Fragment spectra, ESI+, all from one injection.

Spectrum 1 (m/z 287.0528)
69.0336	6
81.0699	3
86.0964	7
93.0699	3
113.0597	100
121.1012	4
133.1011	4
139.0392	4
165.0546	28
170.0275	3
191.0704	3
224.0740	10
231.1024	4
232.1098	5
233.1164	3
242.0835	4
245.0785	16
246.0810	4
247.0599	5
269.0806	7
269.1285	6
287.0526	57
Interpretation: Tentative composition C13H12NaO6+. Another ion of the same compound would help confirm this. RT 2.6 min.
Peak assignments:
69.0336 = C4H5O+
113.0597 = C6H9O2+
139.0392 = C7H7O3+
165.0546 = C9H9O3+
247.0599 = C13H11O5+
287.0526 = C13H12NaO6+ (precursor)

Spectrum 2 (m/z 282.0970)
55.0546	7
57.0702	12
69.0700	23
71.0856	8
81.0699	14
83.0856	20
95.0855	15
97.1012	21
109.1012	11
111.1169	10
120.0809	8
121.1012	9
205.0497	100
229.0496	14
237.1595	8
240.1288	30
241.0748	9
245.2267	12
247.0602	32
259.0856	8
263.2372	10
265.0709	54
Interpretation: C13H16NO6+; most likely C13H12O6 as [M+NH4]+. No structure assigned. RT 2.7 min.
Peak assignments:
55.0546 = C4H7+
57.0702 = C4H9+
69.0700 = C5H9+
71.0856 = C5H11+
81.0699 = C6H9+
83.0856 = C6H11+
95.0855 = C7H11+
97.1012 = C7H13+
109.1012 = C8H13+
121.1012 = C9H13+
205.0497 = C11H9O4+
229.0496 = C13H9O4+
247.0602 = C13H11O5+
265.0709 = C13H13O6+

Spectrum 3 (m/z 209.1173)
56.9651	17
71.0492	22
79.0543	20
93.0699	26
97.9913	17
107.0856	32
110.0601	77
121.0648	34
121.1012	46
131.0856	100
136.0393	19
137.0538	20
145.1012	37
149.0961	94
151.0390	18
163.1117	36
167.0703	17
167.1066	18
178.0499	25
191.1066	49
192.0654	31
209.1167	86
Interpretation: Tentatively 12-hydroxyjasmonic acid, O=C(O)CC1CCC(=O)C1CC=CCCO or a related isomer (C12H18O4, [M+H-H2O]+). RT 2.7 min.
Peak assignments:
71.0492 = C4H7O+
79.0543 = C6H7+
93.0699 = C7H9+
107.0856 = C8H11+
121.0648 = C8H9O+
121.1012 = C9H13+
131.0856 = C10H11+
145.1012 = C11H13+
149.0961 = C10H13O+
151.0390 = C8H7O3+
163.1117 = C11H15O+
167.0703 = C9H11O3+
167.1066 = C10H15O2+
191.1066 = C12H15O2+
209.1167 = C12H17O3+ (precursor)
Structure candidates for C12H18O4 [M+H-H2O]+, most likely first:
0.22 12-hydroxyjasmonic acid, O=C(O)CC1CCC(=O)C1CC=CCCO
0.06 4'-hydroxyjasmonic acid, CC(O)C=CCC1C(=O)CCC1CC(=O)O
0.72 not listed

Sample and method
Organism: Alternaria
MS platform: Q Exactive
Time: 3 weeks
Material: fungal culture extract
Method: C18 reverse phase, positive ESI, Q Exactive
Extract: ethyl acetate
Study: Chemical and Genetic Fungal Diversity
